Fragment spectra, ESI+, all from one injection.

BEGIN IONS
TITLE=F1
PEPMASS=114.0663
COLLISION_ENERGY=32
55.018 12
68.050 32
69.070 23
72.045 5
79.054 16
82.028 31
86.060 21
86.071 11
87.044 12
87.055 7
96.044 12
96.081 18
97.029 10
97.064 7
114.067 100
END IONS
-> Ion formula C4H8N3O+; adduct and structure open. The spectrum may be mixed. Observed at 3.1 min.

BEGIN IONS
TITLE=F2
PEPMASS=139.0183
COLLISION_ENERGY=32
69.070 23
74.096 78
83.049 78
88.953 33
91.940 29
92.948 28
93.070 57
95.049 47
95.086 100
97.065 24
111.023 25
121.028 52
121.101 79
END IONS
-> No confident formula. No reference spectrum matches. The spectrum may be mixed. Observed at 3.1 min.

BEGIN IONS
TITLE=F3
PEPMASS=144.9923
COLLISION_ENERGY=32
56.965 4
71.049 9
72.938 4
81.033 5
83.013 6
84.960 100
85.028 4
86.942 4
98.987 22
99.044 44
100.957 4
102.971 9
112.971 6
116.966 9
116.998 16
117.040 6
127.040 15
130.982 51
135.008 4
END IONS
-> Likely inorganic or metal-containing ion. Confidence 0.80. The spectrum may be mixed. Observed at 3.1 min.

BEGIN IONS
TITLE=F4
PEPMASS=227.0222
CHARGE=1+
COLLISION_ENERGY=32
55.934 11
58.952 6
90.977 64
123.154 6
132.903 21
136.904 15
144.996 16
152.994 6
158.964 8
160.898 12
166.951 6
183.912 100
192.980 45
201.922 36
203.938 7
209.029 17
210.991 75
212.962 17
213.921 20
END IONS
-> Likely inorganic or metal-containing ion. Confidence 0.80. The spectrum may be mixed. Observed at 3.0 min.

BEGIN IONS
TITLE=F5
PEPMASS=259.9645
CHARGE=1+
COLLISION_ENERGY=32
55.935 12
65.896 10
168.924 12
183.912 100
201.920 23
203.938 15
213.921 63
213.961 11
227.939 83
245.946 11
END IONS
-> Likely inorganic or metal-containing ion. Confidence 0.80. Observed at 3.1 min.

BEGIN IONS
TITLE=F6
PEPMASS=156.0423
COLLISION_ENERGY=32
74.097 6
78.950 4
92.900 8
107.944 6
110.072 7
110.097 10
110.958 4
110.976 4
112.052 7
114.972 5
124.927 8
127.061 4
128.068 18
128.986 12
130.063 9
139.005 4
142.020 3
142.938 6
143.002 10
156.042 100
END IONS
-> Mass differences fit CO2 to 112.052. No confident formula. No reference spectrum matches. Observed at 3.1 min.

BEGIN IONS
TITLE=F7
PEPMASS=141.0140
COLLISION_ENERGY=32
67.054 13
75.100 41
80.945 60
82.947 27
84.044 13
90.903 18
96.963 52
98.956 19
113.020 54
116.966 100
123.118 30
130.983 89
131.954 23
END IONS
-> Likely inorganic or metal-containing ion. Confidence 0.80. The spectrum may be mixed. Observed at 3.1 min.

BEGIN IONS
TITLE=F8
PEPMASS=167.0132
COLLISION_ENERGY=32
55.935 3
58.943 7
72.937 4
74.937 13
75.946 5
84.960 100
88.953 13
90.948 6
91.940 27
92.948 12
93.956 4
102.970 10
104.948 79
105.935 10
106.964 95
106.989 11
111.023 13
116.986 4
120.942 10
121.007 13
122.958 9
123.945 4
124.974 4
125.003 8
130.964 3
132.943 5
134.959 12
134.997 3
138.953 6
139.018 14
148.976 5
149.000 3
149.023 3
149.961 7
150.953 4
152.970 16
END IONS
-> Likely inorganic or metal-containing ion. Confidence 0.80. The spectrum may be mixed. Observed at 3.1 min.

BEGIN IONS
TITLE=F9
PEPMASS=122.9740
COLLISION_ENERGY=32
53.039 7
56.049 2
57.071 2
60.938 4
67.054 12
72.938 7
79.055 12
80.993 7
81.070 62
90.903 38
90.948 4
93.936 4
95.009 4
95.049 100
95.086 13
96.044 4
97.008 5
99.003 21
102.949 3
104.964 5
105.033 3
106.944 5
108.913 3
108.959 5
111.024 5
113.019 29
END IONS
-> No confident formula. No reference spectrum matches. The spectrum may be mixed. Observed at 3.1 min.

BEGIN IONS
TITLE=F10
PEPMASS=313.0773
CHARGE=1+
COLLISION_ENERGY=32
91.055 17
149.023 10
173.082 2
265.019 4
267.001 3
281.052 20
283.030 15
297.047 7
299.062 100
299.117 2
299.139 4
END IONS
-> By mass alone: 91.055 C7H7+. No confident formula. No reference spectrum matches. The spectrum may be mixed. Observed at 3.0 min.

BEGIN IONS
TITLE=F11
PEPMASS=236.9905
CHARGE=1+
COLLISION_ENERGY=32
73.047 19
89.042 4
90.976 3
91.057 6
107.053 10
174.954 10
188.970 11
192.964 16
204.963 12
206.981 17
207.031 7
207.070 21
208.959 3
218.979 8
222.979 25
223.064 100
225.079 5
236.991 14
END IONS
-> Likely siloxane background ion. Confidence 0.95. The spectrum may be mixed. Observed at 3.1 min.

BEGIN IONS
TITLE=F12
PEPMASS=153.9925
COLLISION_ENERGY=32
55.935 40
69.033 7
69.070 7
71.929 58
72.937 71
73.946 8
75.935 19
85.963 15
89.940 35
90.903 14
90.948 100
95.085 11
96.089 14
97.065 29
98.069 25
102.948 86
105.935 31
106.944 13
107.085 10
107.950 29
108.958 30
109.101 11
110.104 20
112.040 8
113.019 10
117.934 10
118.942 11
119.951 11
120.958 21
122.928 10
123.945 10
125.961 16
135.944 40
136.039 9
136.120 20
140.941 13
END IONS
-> Likely inorganic or metal-containing ion. Confidence 0.80. The spectrum may be mixed. Observed at 3.1 min.

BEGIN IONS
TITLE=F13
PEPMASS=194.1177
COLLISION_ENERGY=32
56.964 2
58.065 8 C3H8N+
72.937 5
84.960 5
89.939 2
90.947 4
103.940 8
135.044 41 C8H7O2+
135.945 4
147.966 18
149.060 7 C9H9O2+
150.961 2
161.948 3
165.978 5
179.956 5
194.118 100 precursor
END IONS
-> Ion formula probably C11H16NO2+. Confidence 0.86. The spectrum may be mixed. Observed at 3.1 min.

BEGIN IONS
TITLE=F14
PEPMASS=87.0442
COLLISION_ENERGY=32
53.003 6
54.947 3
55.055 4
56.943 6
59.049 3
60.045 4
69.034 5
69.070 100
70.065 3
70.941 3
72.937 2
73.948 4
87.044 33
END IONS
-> Ion formula probably C4H7O2+. The call may need more than this one scan. Some main peaks are unassigned, so the spectrum may be mixed. The spectrum may be mixed. Observed at 3.1 min.

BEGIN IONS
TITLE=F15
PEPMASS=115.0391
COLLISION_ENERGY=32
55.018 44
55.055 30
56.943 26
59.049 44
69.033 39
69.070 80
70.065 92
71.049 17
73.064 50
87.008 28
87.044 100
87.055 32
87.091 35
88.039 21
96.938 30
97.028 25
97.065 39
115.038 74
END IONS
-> Mass differences fit CO to 87.044, CH2O2 to 69.033, C2H4O2 to 55.018. By mass alone: 97.028 C5H5O2+, 87.044 C4H7O2+, 87.008 C3H3O3+, 71.049 C4H7O+, 69.033 C4H5O+, 59.049 C3H7O+, 55.055 C4H7+, 55.018 C3H3O+. No confident formula. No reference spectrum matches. The spectrum may be mixed. Observed at 3.1 min.

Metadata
Sample origin: Homo sapiens
Mass spectrometer: Thermo Q Exactive HF-X Orbitrap
Preparation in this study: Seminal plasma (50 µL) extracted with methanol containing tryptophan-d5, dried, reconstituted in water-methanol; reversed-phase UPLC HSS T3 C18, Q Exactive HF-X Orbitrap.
Run type: standard
Material: NIST SRM 1950 blood plasma
Sample: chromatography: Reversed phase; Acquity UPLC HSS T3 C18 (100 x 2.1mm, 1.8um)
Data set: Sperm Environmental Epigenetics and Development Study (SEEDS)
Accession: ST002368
